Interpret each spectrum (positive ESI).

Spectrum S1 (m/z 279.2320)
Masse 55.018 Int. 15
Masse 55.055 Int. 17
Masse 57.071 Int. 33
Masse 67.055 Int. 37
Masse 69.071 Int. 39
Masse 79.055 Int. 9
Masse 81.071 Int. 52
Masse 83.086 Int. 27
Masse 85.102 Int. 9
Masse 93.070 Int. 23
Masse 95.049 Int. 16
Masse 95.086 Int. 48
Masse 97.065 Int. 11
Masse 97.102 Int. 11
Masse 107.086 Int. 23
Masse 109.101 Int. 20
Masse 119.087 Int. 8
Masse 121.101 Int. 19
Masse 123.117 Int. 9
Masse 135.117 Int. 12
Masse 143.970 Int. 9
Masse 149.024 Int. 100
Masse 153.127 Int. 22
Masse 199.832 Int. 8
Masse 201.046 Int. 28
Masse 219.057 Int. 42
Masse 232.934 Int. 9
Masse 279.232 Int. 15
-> Fragment formulas: 95.086 C7H11+, 83.086 C6H11+, 81.071 C6H9+, 69.071 C5H9+, 67.055 C5H7+, 57.071 C4H9+. Composition C18H31O2+; not identified further. Likely class: Fatty Acyls. RT = 10.3 min

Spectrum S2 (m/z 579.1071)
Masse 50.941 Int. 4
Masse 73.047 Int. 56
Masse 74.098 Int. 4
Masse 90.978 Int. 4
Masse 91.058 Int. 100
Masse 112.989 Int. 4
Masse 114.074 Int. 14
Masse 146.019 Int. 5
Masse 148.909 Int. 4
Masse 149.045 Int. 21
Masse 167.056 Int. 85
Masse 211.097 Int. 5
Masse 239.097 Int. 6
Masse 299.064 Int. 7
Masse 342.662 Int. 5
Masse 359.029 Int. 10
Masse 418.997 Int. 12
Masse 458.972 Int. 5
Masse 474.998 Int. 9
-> Likely siloxane background ion. RT = 10.3 min

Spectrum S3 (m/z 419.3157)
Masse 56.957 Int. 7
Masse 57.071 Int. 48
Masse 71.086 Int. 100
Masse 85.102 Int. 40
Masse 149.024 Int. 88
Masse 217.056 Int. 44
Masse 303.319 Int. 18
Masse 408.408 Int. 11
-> Fragments: 149.024 C8H5O3+, 71.086 C5H11+. Likely formula C26H42O4 ([M+H]+, ion C26H43O4+). Likely class: Benzene and substituted derivatives. RT = 10.4 min.
Structure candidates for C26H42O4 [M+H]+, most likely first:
  Diisononyl phthalate, CC(C)CCCCCCOC(=O)c1ccccc1C(=O)OCCCCCCC(C)C (0.30)
  Bis(3,5,5-trimethylhexyl) phthalate, CC(CCOC(=O)c1ccccc1C(=O)OCCC(C)CC(C)(C)C)CC(C)(C)C (0.05)
  bis(2,4-dimethylheptyl) benzene-1,2-dicarboxylate, CCCC(C)CC(C)COC(=O)c1ccccc1C(=O)OCC(C)CC(C)CCC (0.03)
  something else (0.62)

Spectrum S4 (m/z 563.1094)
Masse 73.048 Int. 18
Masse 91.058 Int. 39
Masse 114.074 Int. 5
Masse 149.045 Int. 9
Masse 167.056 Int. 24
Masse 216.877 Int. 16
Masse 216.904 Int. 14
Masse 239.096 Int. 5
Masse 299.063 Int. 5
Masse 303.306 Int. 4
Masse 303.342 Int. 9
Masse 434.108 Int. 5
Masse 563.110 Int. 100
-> Likely siloxane background ion. RT = 10.4 min

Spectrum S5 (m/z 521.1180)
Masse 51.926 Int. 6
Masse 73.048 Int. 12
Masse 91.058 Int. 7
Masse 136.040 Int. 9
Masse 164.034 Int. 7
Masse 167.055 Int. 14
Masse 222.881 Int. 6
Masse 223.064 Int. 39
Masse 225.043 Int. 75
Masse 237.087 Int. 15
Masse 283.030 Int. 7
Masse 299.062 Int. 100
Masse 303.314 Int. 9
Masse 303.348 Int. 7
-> Likely siloxane background ion. RT = 10.4 min

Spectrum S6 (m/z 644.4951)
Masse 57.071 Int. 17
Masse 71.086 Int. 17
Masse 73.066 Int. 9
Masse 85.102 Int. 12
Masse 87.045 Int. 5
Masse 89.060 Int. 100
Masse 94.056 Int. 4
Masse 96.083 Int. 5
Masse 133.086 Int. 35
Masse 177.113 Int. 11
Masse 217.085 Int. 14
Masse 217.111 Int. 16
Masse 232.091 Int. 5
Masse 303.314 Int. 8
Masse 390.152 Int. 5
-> Peaks explained: 133.086 C6H13O3+, 89.060 C4H9O2+. [M+NH4]+ of C32H66O11; a weak lead is CCCCCCCCCCCCOCCOCCOCCOCCOCCOCCOCCOCCOCCOCCO or something close to it. Likely class: Organooxygen compounds. RT = 10.4 min.
Structure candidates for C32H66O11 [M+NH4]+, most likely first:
  CCCCCCCCCCCCOCCOCCOCCOCCOCCOCCOCCOCCOCCOCCO (0.51)
  something else (0.49)

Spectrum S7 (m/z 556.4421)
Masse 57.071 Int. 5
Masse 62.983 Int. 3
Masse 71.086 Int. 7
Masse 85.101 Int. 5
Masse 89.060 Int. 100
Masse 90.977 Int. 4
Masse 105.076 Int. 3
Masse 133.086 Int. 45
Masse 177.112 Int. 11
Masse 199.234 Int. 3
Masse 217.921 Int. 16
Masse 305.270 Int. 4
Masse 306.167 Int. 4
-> Main product ions: 177.112 C8H17O4+, 133.086 C6H13O3+, 89.060 C4H9O2+, 85.101 C6H13+, 71.086 C5H11+, 57.071 C4H9+. [M+NH4]+ of C28H58O9; a weak lead is Octaethylene glycol monododecyl ether, CCCCCCCCCCCCOCCOCCOCCOCCOCCOCCOCCOCCO or something close to it. RT = 10.4 min.
Structure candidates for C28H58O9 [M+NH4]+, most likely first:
  Octaethylene glycol monododecyl ether, CCCCCCCCCCCCOCCOCCOCCOCCOCCOCCOCCOCCO (0.69)
  something else (0.31)

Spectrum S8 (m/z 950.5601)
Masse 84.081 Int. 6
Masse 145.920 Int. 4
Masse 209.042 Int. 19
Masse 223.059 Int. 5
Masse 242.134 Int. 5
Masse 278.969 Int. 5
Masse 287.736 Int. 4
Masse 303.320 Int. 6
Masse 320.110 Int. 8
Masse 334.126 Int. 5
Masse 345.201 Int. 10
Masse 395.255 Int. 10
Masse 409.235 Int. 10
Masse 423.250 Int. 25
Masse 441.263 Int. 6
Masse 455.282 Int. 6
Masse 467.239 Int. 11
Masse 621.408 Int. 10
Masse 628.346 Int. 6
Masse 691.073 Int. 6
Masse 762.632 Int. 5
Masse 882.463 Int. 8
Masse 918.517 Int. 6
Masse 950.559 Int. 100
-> Main product ions: 423.250 C25H36NaO4+, 209.042 C8H10NaO5+. Likely formula C52H81NO13 ([M+Na]+, ion C52H81NNaO13+). RT = 10.5 min.
Structure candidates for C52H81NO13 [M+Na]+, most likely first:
  COC1CC2CCC(C)C(O)(O2)C(=O)C(=O)N2CCCCC2C(=O)OC(C(C)CC2CCC(O)C(OC)C2)CC(=O)C(C)C=C(C)C(OC)C(OC)C(=O)C(C)CC(C)C=CC=CC=C1C (0.05)
  COC1CC2CCC(C)C(O)(O2)C(=O)C(=O)N2CCCCC2C(=O)OC(C(C)CC2CCC(O)C(OC)C2)CC(=O)C(C)=CC(C)C(O)C(OC)C(=O)C(C)CCC(C)C=CC=CC=C1C (0.04)
  Homorapamycin B, CCC1C=CC=CC=C(C)C(OC)CC2CCC(C)C(O)(O2)C(=O)C(=O)N2CCCCC2C(=O)OC(C(C)CC2CCC(O)C(OC)C2)CC(=O)C(C)C=C(C)C(O)C(OC)C(=O)C(C)C1 (0.03)
  something else (0.88)

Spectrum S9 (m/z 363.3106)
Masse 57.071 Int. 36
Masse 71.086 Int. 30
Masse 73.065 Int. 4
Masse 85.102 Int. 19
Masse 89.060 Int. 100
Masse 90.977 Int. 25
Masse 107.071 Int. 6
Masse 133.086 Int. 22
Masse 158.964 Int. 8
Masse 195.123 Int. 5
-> [M+H]+ of C20H42O5; a weak lead is 3,6,9,12-Tetraoxatetracosan-1-ol, CCCCCCCCCCCCOCCOCCOCCOCCO or something close to it. Likely class: Organooxygen compounds. RT = 10.5 min.
Structure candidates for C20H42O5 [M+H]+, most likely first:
  3,6,9,12-Tetraoxatetracosan-1-ol, CCCCCCCCCCCCOCCOCCOCCOCCO (0.60)
  2-[2-[2-[2-(3-methylundecoxy)ethoxy]ethoxy]ethoxy]ethanol, CCCCCCCCC(C)CCOCCOCCOCCOCCO (0.04)
  2-[2-[2-[2-(5-methylundecoxy)ethoxy]ethoxy]ethoxy]ethanol, CCCCCCC(C)CCCCOCCOCCOCCOCCO (0.03)
  something else (0.33)

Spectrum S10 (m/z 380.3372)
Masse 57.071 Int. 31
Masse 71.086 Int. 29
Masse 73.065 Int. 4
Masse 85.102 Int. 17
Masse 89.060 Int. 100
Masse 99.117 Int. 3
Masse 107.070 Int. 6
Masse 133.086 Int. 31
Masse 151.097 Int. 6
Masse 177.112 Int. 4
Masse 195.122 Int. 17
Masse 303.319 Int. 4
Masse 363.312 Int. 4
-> Assigned ions: 195.122 C8H19O5+, 151.097 C6H15O4+, 107.070 C4H11O3+, 85.102 C6H13+, 71.086 C5H11+, 57.071 C4H9+. [M+NH4]+ of C20H42O5; probably 3,6,9,12-Tetraoxatetracosan-1-ol, CCCCCCCCCCCCOCCOCCOCCOCCO or a near isomer. Likely class: Organooxygen compounds. RT = 10.5 min.
Structure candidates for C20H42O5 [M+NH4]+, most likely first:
  3,6,9,12-Tetraoxatetracosan-1-ol, CCCCCCCCCCCCOCCOCCOCCOCCO (0.81)
  2-[2-[2-[2-(5-methylundecoxy)ethoxy]ethoxy]ethoxy]ethanol, CCCCCCC(C)CCCCOCCOCCOCCOCCO (0.05)
  something else (0.14)

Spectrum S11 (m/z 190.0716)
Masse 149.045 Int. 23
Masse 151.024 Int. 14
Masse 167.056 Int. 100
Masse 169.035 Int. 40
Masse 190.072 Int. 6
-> Likely siloxane background ion. RT = 10.6 min

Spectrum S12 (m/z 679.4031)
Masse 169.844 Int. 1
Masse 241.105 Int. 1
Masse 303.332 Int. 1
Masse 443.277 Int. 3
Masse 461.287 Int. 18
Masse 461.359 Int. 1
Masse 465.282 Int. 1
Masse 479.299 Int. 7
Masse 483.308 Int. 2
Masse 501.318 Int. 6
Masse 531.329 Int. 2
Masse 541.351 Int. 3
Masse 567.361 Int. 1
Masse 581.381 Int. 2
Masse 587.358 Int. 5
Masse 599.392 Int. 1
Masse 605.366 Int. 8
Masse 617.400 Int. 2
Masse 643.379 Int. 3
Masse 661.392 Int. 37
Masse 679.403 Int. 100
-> Fragment formulas: 661.392 C35H58NaO10+, 461.287 C25H42NaO6+. [M+Na]+ of C35H60O11; a weak lead is CCC1(C2OC(C3OC(O)(CO)C(C)CC3C)CC2C)CCC(C2(C)CCC3(CC(O)C(C)C(C(C)C(O)C(C)C(=O)O)O3)O2)O1 or something close to it. Likely class: Fatty Acyls. RT = 10.6 min.
Structure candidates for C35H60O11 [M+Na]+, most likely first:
  CCC1(C2OC(C3OC(O)(CO)C(C)CC3C)CC2C)CCC(C2(C)CCC3(CC(O)C(C)C(C(C)C(O)C(C)C(=O)O)O3)O2)O1 (0.34)
  CCC1(C2OC(C3OC(O)(CO)C(C)CC3C)CC2C)CCC(C2(C)CCC3(CC(O)C(C)C(C(C)C(O)CCC(=O)O)O3)O2)O1 (0.04)
  CCC1(C2CCC(C)(C3OC(C4OC(O)(CO)C(C)CC4C)CC3C)O2)CCC2(CC(O)C(C)C(C(C)C(O)C(C)C(=O)O)O2)O1 (in silico) (0.04)
  Monensin B, COC(C(C)C(=O)O)C(C)C1OC2(CCC(C)(C3CCC(C)(C4OC(C5OC(O)(CO)C(C)CC5C)CC4C)O3)O2)CC(O)C1C (0.04)
  something else (0.54)

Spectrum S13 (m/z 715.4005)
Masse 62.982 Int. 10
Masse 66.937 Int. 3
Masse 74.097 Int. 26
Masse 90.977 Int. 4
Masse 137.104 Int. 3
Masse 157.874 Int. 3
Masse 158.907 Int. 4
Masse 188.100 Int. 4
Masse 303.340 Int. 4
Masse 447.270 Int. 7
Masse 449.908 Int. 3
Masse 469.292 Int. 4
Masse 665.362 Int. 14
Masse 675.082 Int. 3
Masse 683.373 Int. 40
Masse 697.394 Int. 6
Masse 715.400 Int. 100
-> Precursor loses CH4O to 683.373. By mass alone: 74.097 C4H12N+. RT = 10.6 min

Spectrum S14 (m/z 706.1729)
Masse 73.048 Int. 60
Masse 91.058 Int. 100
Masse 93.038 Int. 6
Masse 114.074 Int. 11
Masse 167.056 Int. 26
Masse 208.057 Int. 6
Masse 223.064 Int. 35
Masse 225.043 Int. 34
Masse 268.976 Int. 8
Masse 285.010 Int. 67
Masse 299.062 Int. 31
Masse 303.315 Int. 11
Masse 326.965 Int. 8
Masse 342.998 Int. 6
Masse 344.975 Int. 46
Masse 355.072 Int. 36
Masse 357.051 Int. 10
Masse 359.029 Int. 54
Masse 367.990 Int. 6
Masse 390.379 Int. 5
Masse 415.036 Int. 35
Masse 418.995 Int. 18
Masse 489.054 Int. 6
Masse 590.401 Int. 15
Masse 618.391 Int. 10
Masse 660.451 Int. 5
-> Likely siloxane background ion. RT = 10.6 min

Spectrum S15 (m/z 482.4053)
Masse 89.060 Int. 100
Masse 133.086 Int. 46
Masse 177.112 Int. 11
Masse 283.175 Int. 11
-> Likely formula C25H52O7 ([M+NH4]+, ion C25H56NO7+). RT = 10.6 min.
Structure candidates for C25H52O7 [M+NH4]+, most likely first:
  CCCCCCCCCCCCCOCCOCCOCCOCCOCCOCCO (0.27)
  CCCCCCCCCCCC(C)OCCOCCOCCOCCOCCOCCO (in silico) (0.08)
  something else (0.65)

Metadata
Mass spectrometer: Q Exactive HF
Preparation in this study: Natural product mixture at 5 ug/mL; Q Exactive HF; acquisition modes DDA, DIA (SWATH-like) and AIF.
Method: data-dependent acquisition (DDA), Q Exactive HF
Run type: standard
Dose: 5 ug/mL
Material: mixture of natural product standards
Dataset: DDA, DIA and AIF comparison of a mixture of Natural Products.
